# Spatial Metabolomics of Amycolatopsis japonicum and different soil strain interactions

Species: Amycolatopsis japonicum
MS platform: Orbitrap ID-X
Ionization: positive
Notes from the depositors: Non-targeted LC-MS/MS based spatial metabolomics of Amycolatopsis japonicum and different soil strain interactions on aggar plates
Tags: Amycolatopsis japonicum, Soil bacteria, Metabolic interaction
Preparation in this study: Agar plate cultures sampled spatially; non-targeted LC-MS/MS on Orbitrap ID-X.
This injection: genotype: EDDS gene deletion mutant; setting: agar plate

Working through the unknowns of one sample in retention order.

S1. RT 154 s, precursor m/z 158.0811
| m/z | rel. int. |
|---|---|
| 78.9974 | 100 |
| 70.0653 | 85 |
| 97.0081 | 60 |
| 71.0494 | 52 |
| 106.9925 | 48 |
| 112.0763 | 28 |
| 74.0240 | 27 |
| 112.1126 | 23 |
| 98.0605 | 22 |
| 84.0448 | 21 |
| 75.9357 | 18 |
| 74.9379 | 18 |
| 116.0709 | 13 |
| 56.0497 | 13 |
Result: Ion formula C7H12NO3+; adduct and structure open.

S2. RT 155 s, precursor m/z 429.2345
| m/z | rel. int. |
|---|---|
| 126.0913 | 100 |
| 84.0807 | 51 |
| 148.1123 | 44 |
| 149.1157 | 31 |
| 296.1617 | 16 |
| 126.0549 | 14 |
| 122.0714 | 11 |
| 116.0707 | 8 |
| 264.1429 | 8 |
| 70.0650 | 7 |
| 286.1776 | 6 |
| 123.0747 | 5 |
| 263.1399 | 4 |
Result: Best ion formula, uncertain: C19H33N4O7+. This ion alone may not settle the call.
Annotated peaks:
148.1123 C10H14N+
126.0913 C7H12NO+
126.0549 C6H8NO2+
122.0714 C6H8N3+
116.0707 C5H10NO2+
84.0807 C5H10N+
70.0650 C4H8N+

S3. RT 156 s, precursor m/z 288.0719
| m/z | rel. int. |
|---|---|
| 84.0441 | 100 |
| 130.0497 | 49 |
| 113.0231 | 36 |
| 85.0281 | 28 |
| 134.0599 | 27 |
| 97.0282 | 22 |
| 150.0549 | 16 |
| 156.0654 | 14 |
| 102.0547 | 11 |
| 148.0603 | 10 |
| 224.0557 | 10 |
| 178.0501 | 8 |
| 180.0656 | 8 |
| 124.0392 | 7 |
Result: Likely formula C11H13NO8 ([M+H]+, ion C11H14NO8+). Likely class: Carboxylic acids and derivatives.
Annotated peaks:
224.0557 C10H10NO5+ (loss of CH2O2 + H2O)
180.0656 C9H10NO3+ (loss of C2H4O5)
178.0501 C9H8NO3+ (loss of C2H6O5)
156.0654 C7H10NO3+ (loss of C4H4O5)
150.0549 C8H8NO2+ (loss of C3H6O6)
148.0603 C5H10NO4+ (loss of C6H4O4)
134.0599 C8H8NO+ (loss of C3H6O7)
130.0497 C5H8NO3+ (loss of C6H6O5)
124.0392 C6H6NO2+ (loss of C5H8O6)
113.0231 C5H5O3+ (loss of C6H9NO5)
102.0547 C4H8NO2+ (loss of C7H6O6)
97.0282 C5H5O2+ (loss of C6H9NO6)
85.0281 C4H5O2+
84.0441 C4H6NO+

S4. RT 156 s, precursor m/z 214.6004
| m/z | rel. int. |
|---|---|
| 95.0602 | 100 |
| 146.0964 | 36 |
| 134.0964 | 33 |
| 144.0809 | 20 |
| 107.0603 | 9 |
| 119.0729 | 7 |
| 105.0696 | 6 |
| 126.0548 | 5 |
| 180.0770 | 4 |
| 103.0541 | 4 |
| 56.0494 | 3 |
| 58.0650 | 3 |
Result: Unknown.

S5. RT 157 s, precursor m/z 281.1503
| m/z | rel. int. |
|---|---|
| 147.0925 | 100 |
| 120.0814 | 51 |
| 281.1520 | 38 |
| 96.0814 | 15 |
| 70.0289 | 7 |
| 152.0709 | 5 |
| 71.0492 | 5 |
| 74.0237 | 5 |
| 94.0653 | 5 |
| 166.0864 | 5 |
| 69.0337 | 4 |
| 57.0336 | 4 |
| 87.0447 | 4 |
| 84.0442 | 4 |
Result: Best ion formula, uncertain: C14H21N2O4+.

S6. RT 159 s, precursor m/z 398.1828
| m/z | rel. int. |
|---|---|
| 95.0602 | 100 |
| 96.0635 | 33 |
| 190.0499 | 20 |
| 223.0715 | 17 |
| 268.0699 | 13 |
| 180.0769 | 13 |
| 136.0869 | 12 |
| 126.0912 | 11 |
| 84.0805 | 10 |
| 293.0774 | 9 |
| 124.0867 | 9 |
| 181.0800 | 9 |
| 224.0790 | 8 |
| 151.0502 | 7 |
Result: Likely formula C20H23N5O4 ([M+H]+, ion C20H24N5O4+).
Annotated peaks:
223.0715 C10H11N2O4+ (loss of C10H13N3)
190.0499 C10H8NO3+
180.0769 C8H10N3O2+
151.0502 C7H7N2O2+
136.0869 C7H10N3+
126.0912 C7H12NO+
124.0867 C6H10N3+
95.0602 C5H7N2+
84.0805 C5H10N+

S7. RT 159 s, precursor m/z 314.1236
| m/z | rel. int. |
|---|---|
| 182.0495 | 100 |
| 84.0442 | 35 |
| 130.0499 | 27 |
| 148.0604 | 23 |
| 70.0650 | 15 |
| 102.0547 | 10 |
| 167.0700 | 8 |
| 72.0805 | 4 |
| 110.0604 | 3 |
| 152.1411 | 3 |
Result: Best ion formula, uncertain: C14H20NO7+. Likely class: Carboxylic acids and derivatives.
Annotated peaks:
167.0700 C9H11O3+ (loss of C5H9NO4)
148.0604 C5H10NO4+ (loss of C9H10O3)
130.0499 C5H8NO3+ (loss of C9H12O4)
102.0547 C4H8NO2+
84.0442 C4H6NO+
70.0650 C4H8N+

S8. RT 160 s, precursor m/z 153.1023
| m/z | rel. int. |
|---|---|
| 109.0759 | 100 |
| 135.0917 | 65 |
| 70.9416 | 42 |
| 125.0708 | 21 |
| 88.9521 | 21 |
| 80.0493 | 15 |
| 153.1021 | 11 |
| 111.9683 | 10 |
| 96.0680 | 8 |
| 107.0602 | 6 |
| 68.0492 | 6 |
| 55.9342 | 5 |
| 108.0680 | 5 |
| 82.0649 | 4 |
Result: Likely formula C8H12N2O ([M+H]+, ion C8H13N2O+). Likely class: Diazines.
Annotated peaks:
153.1021 precursor
135.0917 C8H11N2+ (loss of H2O)
125.0708 C6H9N2O+ (loss of C2H4)
109.0759 C6H9N2+ (loss of C2H4O)
107.0602 C6H7N2+ (loss of C2H6O)
82.0649 C5H8N+ (loss of C3H5NO)
80.0493 C5H6N+ (loss of C3H7NO)
68.0492 C4H6N+ (loss of C4H7NO)

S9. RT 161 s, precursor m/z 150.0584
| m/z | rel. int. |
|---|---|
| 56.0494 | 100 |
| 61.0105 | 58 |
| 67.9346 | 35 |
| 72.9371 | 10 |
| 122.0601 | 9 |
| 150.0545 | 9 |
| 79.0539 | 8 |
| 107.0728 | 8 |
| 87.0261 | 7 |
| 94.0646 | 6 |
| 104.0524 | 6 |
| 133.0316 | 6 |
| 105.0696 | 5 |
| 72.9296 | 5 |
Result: Likely Methionine, CSCCC(N)C(=O)O (C5H11NO2S, [M+H]+). Likely class: Carboxylic acids and derivatives. This scan alone may not settle the call.
Annotated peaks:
133.0316 C5H9O2S+ (loss of NH3)
104.0524 C4H10NS+ (loss of CH2O2)
87.0261 C4H7S+ (loss of CH5NO2)
61.0105 C2H5S+ (loss of C3H7NO2)
56.0494 C3H6N+ (loss of C2H6O2S)
Candidates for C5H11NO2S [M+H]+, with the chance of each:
Methionine, CSCCC(N)C(=O)O: 86%
other: 14%

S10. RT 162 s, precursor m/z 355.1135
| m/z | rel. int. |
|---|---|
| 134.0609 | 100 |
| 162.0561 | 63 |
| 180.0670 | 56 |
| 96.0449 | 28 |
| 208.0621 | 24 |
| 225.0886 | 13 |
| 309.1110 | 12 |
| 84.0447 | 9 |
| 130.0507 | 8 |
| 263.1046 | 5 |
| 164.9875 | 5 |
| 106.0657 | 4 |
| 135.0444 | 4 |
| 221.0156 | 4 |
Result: Small ions: 96.0449 C5H6NO+, 84.0447 C4H6NO+.

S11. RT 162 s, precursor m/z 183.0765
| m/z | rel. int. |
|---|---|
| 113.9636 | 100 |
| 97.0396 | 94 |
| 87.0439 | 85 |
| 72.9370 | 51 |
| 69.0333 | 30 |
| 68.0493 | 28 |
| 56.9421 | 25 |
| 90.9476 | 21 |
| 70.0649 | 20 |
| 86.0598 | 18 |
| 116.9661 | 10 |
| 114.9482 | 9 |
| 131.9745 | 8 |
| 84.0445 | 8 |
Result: Ion formula C8H11N2O3+; adduct and structure open.
Annotated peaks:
97.0396 C4H5N2O+ (loss of C4H6O2)
87.0439 C4H7O2+ (loss of C4H4N2O)
86.0598 C4H8NO+ (loss of C4H3NO2)
84.0445 C4H6NO+ (loss of C4H5NO2)
70.0649 C4H8N+ (loss of C4H3NO3)
69.0333 C4H5O+ (loss of C4H6N2O2)
68.0493 C4H6N+ (loss of C4H5NO3)

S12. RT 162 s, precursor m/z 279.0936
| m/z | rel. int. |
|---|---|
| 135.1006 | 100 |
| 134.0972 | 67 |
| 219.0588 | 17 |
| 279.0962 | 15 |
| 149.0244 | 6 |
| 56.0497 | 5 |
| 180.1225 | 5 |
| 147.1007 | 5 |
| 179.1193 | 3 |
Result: Best ion formula, uncertain: C18H16OP+. Much of the strong signal is not assigned to this ion.

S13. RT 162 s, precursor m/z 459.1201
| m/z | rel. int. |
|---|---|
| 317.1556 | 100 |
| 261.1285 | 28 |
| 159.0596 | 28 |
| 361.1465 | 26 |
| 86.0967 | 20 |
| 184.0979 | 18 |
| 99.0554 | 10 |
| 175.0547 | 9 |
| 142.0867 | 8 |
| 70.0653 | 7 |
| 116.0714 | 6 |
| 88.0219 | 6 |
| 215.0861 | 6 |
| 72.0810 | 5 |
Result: Ion formula C15H28N2O10PS+; adduct and structure open.

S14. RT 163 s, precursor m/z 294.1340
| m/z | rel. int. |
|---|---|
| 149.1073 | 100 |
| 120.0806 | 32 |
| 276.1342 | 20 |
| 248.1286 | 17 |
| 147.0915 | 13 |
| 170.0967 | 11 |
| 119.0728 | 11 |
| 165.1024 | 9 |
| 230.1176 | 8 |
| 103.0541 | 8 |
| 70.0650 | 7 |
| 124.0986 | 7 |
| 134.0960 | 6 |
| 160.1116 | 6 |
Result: Likely formula C15H19NO5 ([M+H]+, ion C15H20NO5+). Much of the strong signal is not assigned to this ion.

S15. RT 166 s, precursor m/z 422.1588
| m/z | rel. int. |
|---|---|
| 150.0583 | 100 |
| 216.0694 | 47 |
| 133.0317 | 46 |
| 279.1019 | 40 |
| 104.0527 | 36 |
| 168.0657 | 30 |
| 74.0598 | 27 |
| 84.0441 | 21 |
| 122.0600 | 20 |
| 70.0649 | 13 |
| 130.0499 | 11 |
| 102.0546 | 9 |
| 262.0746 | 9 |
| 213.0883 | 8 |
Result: Likely formula C16H27N3O8S ([M+H]+, ion C16H28N3O8S+). Likely class: Carboxylic acids and derivatives.
Annotated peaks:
262.0746 C10H16NO5S+ (loss of C6H12N2O3)
216.0694 C9H14NO3S+
168.0657 C8H10NO3+
150.0583 C5H12NO2S+
133.0317 C5H9O2S+
130.0499 C5H8NO3+
122.0600 C7H8NO+
104.0527 C4H10NS+
102.0546 C4H8NO2+
84.0441 C4H6NO+
74.0598 C3H8NO+
70.0649 C4H8N+
